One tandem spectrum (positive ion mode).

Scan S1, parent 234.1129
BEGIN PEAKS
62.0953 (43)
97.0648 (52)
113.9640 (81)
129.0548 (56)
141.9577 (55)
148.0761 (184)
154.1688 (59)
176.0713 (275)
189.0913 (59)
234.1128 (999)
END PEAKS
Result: Ion formula probably C13H16NO3+. Estimated probability 0.86. RT = 2.3 min.
Candidates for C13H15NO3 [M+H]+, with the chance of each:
- 4-methyl-7-(3-oxobutyl)-1,4-benzoxazin-3-one, CC(=O)CCc1ccc2c(c1)OCC(=O)N2C, p=0.11
- 4-methyl-6-(3-oxobutyl)-1,4-benzoxazin-3-one, CC(=O)CCc1ccc2c(c1)N(C)C(=O)CO2, p=0.04
- 2-methyl-7-(3-oxobutyl)-4H-1,4-benzoxazin-3-one, CC(=O)CCc1ccc2c(c1)OC(C)C(=O)N2, p=0.04
- Colletotrin A, CC1(C)OCCC2(O)Oc3ccccc3N=C12, p=0.03
- not listed, p=0.78
Peak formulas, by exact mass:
- 97.0648: C6H9O+ (C7H7NO2 lost)
- 129.0548: C6H9O3+ (C7H7N lost)
- 148.0761: C9H10NO+ (C4H6O2 lost)
- 176.0713: C10H10NO2+ (C3H6O lost)
- 189.0913: C12H13O2+ (CH3NO lost)
- 234.1128: C13H16NO3+ precursor

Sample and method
Instrument: Q Exactive
Preparation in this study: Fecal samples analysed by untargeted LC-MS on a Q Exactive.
Run type: pooled QC
Project: IBD Stool Samples Metabolomics
Tags: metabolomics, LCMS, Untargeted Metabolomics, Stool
